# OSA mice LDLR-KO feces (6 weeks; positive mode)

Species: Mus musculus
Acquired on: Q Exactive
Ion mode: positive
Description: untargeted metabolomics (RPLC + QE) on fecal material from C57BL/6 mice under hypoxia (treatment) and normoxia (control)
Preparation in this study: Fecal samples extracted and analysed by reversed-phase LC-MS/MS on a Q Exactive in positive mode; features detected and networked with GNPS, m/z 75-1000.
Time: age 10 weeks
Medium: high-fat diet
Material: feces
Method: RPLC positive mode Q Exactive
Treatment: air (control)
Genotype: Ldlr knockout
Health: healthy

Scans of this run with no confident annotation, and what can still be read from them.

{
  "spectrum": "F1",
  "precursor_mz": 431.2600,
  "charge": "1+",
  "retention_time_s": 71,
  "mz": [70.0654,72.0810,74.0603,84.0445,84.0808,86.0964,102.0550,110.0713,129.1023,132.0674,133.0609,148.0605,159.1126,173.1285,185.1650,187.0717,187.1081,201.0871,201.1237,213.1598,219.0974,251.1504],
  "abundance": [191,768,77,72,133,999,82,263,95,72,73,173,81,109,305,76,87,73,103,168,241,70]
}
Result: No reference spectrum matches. Formula: undetermined. Fragments with one fitting formula: 102.0550 C4H8NO2+, 86.0964 C5H12N+, 84.0808 C5H10N+, 84.0445 C4H6NO+, 74.0603 C3H8NO+, 72.0810 C4H10N+, 70.0654 C4H8N+.

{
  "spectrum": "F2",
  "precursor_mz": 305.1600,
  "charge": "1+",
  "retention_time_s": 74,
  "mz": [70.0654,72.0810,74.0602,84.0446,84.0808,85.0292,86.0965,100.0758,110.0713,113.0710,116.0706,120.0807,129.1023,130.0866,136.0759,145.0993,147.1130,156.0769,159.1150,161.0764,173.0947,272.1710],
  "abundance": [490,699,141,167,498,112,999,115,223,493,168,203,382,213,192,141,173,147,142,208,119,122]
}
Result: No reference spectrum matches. Formula candidates: C15H21N4O3+, score 0.13. Fragments with one fitting formula: 120.0807 C8H10N+, 116.0706 C5H10NO2+, 113.0710 C5H9N2O+, 86.0965 C5H12N+, 85.0292 C4H5O2+, 84.0808 C5H10N+, 84.0446 C4H6NO+, 74.0602 C3H8NO+, 72.0810 C4H10N+, 70.0654 C4H8N+.

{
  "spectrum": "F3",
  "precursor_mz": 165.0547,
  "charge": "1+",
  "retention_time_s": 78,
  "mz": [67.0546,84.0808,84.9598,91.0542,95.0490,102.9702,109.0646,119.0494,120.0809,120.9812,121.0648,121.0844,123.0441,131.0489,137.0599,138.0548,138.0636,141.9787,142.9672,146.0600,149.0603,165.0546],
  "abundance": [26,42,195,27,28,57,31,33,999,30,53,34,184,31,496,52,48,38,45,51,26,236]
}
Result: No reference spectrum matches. Formula: undetermined. Mass differences fit CO to 137.0599, C2H2O to 123.0441.

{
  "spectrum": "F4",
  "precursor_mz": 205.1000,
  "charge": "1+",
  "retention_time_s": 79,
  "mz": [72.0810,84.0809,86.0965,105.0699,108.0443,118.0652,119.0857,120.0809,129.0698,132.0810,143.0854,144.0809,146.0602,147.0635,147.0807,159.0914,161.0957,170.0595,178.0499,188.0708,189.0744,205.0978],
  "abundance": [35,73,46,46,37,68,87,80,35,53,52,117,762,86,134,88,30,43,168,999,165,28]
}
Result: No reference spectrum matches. Formula: undetermined. Fragments with one fitting formula: 143.0854 C11H11+, 84.0809 C5H10N+.

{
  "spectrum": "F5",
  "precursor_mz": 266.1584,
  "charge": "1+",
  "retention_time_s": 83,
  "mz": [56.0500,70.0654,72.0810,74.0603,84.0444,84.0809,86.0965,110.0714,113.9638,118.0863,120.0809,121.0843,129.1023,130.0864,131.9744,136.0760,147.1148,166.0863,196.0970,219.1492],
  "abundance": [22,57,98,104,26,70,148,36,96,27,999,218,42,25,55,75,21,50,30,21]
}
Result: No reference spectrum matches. Formula candidates: C11H24NO6+, score 0.21; C15H24NOS+, score 0.11. Mass differences fit C6H12O6 to 86.0965. Fragments with one fitting formula: 120.0809 C8H10N+, 86.0965 C5H12N+, 84.0809 C5H10N+, 74.0603 C3H8NO+, 72.0810 C4H10N+, 70.0654 C4H8N+.

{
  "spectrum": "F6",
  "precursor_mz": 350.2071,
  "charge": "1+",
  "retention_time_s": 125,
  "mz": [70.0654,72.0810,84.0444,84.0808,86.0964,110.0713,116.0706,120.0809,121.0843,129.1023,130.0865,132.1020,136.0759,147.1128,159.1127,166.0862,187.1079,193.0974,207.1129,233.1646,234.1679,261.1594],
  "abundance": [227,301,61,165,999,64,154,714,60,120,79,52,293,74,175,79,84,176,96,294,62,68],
  "ion": ["C4H8N+","C4H10N+","C4H6NO+","C5H10N+","C5H12N+","C5H8N3+","C5H10NO2+","C8H10N+","","C6H13N2O+","C6H12NO2+","C6H14NO2+","C8H10NO+","C6H15N2O2+","C7H15N2O2+ loss of C11H13NO2","C9H12NO2+ loss of C9H16N2O2","C8H15N2O3+ loss of C10H13NO","C10H13N2O2+ loss of C8H15NO2","C11H15N2O2+ loss of C7H13NO2","C14H21N2O+ loss of C4H7NO3","","C15H21N2O2+ loss of C3H7NO2"]
}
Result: C18H28N3O4+; most likely C18H27N3O4 as [M+H]+. No structure assigned. Estimated probability 0.97.
Candidates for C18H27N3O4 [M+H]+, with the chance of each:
- Leu-Ala-Phe, CC(C)CC(N)C(=O)NC(C)C(=O)NC(Cc1ccccc1)C(=O)O: 0.10
- Ile-Ala-Phe, CCC(C)C(N)C(=O)NC(C)C(=O)NC(Cc1ccccc1)C(=O)O: 0.03
- none of these: 0.87

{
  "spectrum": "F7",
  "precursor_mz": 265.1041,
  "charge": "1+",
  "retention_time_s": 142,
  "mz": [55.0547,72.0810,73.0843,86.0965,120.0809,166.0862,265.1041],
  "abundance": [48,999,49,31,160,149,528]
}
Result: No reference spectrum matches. Formula: undetermined. Fragments with one fitting formula: 120.0809 C8H10N+, 72.0810 C4H10N+.

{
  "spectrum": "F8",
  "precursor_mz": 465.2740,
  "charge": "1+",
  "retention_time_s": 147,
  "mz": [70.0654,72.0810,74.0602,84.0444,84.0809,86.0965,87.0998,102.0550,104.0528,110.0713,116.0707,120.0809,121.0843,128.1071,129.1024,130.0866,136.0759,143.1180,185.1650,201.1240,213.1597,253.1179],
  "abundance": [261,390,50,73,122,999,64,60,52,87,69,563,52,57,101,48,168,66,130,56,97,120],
  "ion": ["C4H8N+","C4H10N+","C3H8NO+","C4H6NO+","C5H10N+","C5H12N+","","C4H8NO2+","","C5H8N3+","C5H10NO2+","C8H10N+","","C7H14NO+","C6H13N2O+","C6H12NO2+","C8H10NO+","C7H15N2O+","C10H21N2O+","C9H17N2O3+","C11H21N2O2+","C12H17N2O4+"]
}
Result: Ion formula probably C23H37N4O6+. Estimated probability 0.71.

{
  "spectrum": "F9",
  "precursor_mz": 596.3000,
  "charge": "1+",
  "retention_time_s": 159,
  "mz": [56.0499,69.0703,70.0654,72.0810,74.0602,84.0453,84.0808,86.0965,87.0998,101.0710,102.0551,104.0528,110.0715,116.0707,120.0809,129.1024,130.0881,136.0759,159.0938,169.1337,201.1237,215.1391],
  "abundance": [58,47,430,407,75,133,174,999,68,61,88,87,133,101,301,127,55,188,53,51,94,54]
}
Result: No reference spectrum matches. Formula: undetermined. Fragments with one fitting formula: 120.0809 C8H10N+, 116.0707 C5H10NO2+, 102.0551 C4H8NO2+, 101.0710 C4H9N2O+, 86.0965 C5H12N+, 84.0808 C5H10N+, 84.0453 C4H6NO+, 74.0602 C3H8NO+, 72.0810 C4H10N+, 70.0654 C4H8N+, 56.0499 C3H6N+.

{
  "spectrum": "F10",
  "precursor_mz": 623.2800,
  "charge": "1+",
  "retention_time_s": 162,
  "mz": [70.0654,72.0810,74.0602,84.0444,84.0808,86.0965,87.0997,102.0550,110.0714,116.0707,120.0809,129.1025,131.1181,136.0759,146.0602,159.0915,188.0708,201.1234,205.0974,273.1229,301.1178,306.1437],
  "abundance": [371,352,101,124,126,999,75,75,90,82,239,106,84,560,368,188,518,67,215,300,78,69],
  "ion": ["C4H8N+","C4H10N+","C3H8NO+","C4H6NO+","C5H10N+","C5H12N+","","C4H8NO2+","C5H8N3+","C5H10NO2+","C8H10N+","C6H13N2O+","C6H15N2O+","C8H10NO+","C9H8NO+","C10H11N2+","C11H10NO2+","C9H17N2O3+","C11H13N2O2+","C15H17N2O3+","","C15H20N3O4+"]
}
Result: Ion formula probably C31H39N6O8+. This scan alone may not settle the call. Estimated probability 0.75.

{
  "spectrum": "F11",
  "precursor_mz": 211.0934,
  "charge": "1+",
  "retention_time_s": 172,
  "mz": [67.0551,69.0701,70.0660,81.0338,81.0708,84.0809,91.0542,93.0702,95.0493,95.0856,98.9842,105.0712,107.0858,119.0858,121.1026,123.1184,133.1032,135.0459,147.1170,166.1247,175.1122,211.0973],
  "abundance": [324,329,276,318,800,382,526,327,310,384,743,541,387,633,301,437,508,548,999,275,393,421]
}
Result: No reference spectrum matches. Formula: undetermined. Fragments with one fitting formula: 95.0856 C7H11+, 81.0708 C6H9+, 69.0701 C5H9+, 67.0551 C5H7+.

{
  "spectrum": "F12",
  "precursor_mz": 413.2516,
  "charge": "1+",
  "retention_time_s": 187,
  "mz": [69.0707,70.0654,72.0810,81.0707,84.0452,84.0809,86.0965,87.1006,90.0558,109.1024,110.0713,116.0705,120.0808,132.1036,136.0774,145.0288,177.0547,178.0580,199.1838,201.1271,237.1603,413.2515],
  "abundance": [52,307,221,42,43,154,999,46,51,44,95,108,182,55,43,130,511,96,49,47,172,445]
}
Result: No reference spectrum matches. Formula: undetermined. Fragments with one fitting formula: 120.0808 C8H10N+, 116.0705 C5H10NO2+, 90.0558 C3H8NO2+, 86.0965 C5H12N+, 84.0809 C5H10N+, 72.0810 C4H10N+, 70.0654 C4H8N+, 69.0707 C5H9+.

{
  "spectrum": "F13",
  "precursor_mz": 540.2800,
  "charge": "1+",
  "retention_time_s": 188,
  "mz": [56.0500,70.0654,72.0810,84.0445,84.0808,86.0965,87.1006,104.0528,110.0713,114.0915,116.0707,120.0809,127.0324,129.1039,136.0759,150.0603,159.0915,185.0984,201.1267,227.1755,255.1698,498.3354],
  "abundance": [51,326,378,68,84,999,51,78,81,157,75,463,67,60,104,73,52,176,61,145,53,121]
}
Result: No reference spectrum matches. Formula: undetermined. Fragments with one fitting formula: 159.0915 C10H11N2+, 120.0809 C8H10N+, 116.0707 C5H10NO2+, 86.0965 C5H12N+, 84.0808 C5H10N+, 84.0445 C4H6NO+, 72.0810 C4H10N+, 70.0654 C4H8N+, 56.0500 C3H6N+.

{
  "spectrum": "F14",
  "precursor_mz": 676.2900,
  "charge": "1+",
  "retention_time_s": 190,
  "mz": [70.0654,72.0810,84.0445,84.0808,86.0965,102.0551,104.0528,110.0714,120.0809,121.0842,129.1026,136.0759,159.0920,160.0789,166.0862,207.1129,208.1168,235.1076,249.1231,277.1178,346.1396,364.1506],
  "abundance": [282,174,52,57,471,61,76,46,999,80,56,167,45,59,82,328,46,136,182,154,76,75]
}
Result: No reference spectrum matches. Formula: undetermined. Fragments with one fitting formula: 120.0809 C8H10N+, 102.0551 C4H8NO2+, 86.0965 C5H12N+, 84.0808 C5H10N+, 84.0445 C4H6NO+, 72.0810 C4H10N+, 70.0654 C4H8N+.

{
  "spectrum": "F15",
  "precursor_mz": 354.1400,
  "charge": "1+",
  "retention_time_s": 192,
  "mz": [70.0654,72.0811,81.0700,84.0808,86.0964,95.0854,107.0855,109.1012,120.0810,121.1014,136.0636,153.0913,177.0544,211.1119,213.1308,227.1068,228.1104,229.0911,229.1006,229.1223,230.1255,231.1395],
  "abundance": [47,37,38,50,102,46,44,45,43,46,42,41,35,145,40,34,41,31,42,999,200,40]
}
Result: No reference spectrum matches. Formula: undetermined. Fragments with one fitting formula: 86.0964 C5H12N+, 84.0808 C5H10N+.

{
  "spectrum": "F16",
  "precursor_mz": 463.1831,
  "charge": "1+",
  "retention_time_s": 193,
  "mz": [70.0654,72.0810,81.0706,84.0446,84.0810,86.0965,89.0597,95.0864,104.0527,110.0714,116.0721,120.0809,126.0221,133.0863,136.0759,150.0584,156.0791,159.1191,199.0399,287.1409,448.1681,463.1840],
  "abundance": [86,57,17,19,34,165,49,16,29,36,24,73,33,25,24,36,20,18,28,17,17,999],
  "ion": ["C4H8N+","C4H10N+","C6H9+","C4H6NO+","C5H10N+","C5H12N+","","C7H11+","","","","C8H10N+","","","C8H10NO+","","C9H11NNa+","","C12H7O3+","","","C24H28N2NaO6+ precursor"]
}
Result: [M+Na]+ of C24H28N2O6, probably Diferuloyl putrescine, COc1cc(C=CC(=O)NCCCCNC(=O)C=Cc2ccc(O)c(OC)c2)ccc1O. Likely class: Cinnamic acids and derivatives. This ion alone may not settle the call. Estimated probability 0.89.

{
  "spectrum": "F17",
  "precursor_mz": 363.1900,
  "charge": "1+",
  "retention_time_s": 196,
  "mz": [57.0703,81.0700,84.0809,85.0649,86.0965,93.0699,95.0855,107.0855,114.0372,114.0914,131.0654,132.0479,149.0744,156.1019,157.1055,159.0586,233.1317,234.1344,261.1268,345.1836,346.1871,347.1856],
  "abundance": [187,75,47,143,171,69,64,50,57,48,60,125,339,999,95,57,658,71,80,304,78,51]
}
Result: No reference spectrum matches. Formula: undetermined. Fragments with one fitting formula: 107.0855 C8H11+, 95.0855 C7H11+, 93.0699 C7H9+, 86.0965 C5H12N+, 81.0700 C6H9+, 57.0703 C4H9+.

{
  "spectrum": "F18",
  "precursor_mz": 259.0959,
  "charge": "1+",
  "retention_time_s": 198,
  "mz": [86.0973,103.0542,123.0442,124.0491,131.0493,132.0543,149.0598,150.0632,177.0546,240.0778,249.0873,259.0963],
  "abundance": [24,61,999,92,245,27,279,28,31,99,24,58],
  "ion": ["","C8H7+ loss of C7H8O4","C7H7O2+ loss of C8H8O2","","C9H7O+ loss of C6H8O3","","C9H9O2+ loss of C6H6O2","","","","","C15H15O4+ precursor"]
}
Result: C15H15O4+; most likely C15H14O4 as [M+H]+. No structure assigned. Estimated probability 0.85.

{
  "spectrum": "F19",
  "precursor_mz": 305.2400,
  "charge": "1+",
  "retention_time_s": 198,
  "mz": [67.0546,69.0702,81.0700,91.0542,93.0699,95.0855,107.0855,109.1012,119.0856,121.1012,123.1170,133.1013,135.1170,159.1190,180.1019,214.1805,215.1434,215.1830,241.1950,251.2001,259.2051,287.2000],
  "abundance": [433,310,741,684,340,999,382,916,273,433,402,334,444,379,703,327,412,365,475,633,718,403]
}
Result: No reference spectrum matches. Formula: undetermined. Fragments with one fitting formula: 95.0855 C7H11+, 93.0699 C7H9+, 91.0542 C7H7+, 81.0700 C6H9+, 69.0702 C5H9+, 67.0546 C5H7+.

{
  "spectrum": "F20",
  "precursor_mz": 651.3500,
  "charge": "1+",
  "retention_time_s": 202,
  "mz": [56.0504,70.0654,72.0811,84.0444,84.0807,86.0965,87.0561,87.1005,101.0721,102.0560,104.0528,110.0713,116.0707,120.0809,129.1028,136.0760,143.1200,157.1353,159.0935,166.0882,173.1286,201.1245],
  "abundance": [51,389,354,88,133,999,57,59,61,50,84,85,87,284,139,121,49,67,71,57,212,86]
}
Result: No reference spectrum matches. Formula: undetermined. Fragments with one fitting formula: 120.0809 C8H10N+, 116.0707 C5H10NO2+, 101.0721 C4H9N2O+, 87.0561 C3H7N2O+, 86.0965 C5H12N+, 84.0807 C5H10N+, 84.0444 C4H6NO+, 72.0811 C4H10N+, 70.0654 C4H8N+, 56.0504 C3H6N+.

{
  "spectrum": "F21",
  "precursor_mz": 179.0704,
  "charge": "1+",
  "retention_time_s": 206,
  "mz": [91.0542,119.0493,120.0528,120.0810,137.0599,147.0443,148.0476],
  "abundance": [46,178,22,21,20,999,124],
  "ion": ["C7H7+ loss of C3H4O3","C8H7O+ loss of C2H4O2","","","","C9H7O2+ loss of CH4O",""]
}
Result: [M+H]+ of C10H10O3; best candidate, uncertain: Methyl 4-hydroxycinnamate, COC(=O)C=Cc1ccc(O)cc1. Estimated probability 0.66.
Candidates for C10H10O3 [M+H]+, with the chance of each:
- Methyl 4-hydroxycinnamate, COC(=O)C=Cc1ccc(O)cc1: 0.66
- methyl (2E)-3-(3-hydroxyphenyl)acrylate, COC(=O)C=Cc1cccc(O)c1: 0.04
- none of these: 0.30

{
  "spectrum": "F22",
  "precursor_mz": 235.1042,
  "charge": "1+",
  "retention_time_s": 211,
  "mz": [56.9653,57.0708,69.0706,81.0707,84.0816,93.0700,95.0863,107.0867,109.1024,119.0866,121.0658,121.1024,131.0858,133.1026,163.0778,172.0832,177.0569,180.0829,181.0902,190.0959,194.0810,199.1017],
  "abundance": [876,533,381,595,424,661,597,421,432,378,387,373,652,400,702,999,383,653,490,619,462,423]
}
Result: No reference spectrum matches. Formula: undetermined. Fragments with one fitting formula: 95.0863 C7H11+, 93.0700 C7H9+, 84.0816 C5H10N+, 81.0707 C6H9+, 69.0706 C5H9+.
